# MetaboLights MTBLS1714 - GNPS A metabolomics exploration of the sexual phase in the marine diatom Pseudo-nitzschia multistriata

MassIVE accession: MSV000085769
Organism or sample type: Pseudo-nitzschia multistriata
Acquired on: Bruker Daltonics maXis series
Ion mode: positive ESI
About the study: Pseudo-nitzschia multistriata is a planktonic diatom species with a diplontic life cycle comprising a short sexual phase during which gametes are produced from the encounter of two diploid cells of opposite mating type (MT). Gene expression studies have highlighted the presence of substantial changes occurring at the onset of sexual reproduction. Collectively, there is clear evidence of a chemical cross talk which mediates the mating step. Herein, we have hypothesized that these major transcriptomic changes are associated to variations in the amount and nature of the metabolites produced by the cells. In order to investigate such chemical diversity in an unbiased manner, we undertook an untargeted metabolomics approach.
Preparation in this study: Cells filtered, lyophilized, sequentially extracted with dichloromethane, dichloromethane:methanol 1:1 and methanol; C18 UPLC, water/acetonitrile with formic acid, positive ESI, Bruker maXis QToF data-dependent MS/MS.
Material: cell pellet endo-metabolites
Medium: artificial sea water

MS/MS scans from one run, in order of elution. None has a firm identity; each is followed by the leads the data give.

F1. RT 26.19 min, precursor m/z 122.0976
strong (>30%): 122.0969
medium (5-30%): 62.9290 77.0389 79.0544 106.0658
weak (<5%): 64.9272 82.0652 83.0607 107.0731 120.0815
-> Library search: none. Formula: undetermined. Losses from the precursor: C2H7N to 77.0389. Low-mass fragments fit 120.0815 C8H10N+, 106.0658 C7H8N+, 82.0652 C5H8N+, 79.0544 C6H7+, 77.0389 C6H5+.

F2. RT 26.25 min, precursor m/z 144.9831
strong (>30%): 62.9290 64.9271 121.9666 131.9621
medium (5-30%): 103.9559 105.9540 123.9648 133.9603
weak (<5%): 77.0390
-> Likely inorganic or metal-containing ion.

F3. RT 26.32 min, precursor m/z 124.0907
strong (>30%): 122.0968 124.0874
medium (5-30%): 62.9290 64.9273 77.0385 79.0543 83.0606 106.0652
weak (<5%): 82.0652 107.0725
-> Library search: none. Formula: undetermined.

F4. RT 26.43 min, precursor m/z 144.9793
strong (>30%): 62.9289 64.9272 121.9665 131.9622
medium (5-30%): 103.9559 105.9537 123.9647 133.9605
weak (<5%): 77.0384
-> Likely inorganic or metal-containing ion.

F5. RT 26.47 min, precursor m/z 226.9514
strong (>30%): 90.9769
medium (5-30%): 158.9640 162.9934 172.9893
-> Likely inorganic or metal-containing ion.

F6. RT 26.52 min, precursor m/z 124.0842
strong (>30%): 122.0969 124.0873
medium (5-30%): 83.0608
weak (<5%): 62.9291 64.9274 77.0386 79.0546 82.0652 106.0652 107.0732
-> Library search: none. Formula: undetermined.

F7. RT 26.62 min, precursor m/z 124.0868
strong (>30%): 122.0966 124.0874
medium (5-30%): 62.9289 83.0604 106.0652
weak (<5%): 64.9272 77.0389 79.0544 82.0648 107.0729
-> Tentative composition C6H10N3+.

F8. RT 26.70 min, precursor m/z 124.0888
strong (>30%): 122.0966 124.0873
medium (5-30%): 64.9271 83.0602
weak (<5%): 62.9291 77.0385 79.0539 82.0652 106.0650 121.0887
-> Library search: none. Formula: undetermined. Low-mass fragments fit 82.0652 C5H8N+.

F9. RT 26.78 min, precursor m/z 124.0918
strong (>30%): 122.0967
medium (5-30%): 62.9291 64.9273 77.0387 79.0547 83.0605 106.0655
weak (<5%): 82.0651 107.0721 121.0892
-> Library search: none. Formula: undetermined.

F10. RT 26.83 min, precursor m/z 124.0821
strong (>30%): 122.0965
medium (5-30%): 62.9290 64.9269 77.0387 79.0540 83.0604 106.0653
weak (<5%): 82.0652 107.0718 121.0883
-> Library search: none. Formula: undetermined.

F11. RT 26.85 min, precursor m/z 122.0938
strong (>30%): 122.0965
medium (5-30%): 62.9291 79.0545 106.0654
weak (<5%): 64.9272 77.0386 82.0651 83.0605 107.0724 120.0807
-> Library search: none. Formula: undetermined.

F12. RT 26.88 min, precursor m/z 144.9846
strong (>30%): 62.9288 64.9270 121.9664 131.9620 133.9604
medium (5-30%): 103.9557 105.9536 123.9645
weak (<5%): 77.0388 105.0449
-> Likely inorganic or metal-containing ion.

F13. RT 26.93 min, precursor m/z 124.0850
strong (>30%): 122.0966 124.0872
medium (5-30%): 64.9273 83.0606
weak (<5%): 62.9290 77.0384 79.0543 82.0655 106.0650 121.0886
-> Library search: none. Formula: undetermined.

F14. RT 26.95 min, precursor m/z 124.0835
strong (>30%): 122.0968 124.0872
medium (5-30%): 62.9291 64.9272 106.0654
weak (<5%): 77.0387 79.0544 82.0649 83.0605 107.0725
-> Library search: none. Formula: undetermined.

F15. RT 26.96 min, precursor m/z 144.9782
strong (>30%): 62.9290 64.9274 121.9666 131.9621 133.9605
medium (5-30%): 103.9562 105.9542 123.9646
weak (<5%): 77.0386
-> Likely inorganic or metal-containing ion.

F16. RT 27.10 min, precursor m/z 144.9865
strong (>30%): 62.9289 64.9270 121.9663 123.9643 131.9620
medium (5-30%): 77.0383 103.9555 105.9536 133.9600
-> Likely inorganic or metal-containing ion.

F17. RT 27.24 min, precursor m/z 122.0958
strong (>30%): 122.0965 [C8H12N+ (precursor)]
medium (5-30%): 62.9289 79.0539 [C6H7+] 106.0654 [C7H8N+]
weak (<5%): 64.9270 77.0384 [C6H5+] 82.0649 [C5H8N+] 83.0603 107.0727 [C7H9N+•] 120.0805
-> Likely formula C8H11N ([M+H]+, ion C8H12N+). Class: Pyridines and derivatives.
Candidates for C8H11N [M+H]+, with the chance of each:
- 2,4,6-Trimethylpyridine, Cc1cc(C)nc(C)c1: 0.21
- 2,3,6-trimethylpyridine, Cc1ccc(C)c(C)n1: 0.03
- not listed: 0.76

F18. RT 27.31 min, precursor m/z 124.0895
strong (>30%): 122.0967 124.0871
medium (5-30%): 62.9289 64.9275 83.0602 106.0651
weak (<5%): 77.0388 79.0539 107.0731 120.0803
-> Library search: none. Formula: undetermined. Low-mass fragments fit 79.0539 C6H7+.

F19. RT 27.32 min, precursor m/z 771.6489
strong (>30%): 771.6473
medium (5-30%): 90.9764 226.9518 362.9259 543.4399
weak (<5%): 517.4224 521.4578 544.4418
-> Tentative composition C49H87O6+.

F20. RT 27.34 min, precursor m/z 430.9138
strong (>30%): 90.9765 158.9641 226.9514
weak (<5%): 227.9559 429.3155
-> Likely inorganic or metal-containing ion.

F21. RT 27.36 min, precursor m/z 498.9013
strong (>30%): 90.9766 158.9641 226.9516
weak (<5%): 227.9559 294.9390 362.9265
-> Reads as salt cluster ion (C7H3O10F6Na6+).

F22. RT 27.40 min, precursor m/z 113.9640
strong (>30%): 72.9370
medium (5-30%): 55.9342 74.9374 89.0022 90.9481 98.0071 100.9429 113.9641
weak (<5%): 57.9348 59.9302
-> Likely inorganic or metal-containing ion.

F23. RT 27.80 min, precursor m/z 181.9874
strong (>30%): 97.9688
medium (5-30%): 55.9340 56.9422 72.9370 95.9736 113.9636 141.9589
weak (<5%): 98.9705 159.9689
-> Likely inorganic or metal-containing ion.

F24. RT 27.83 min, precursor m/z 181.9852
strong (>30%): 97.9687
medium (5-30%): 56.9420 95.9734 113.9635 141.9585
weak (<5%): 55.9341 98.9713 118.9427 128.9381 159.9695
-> Likely inorganic or metal-containing ion.
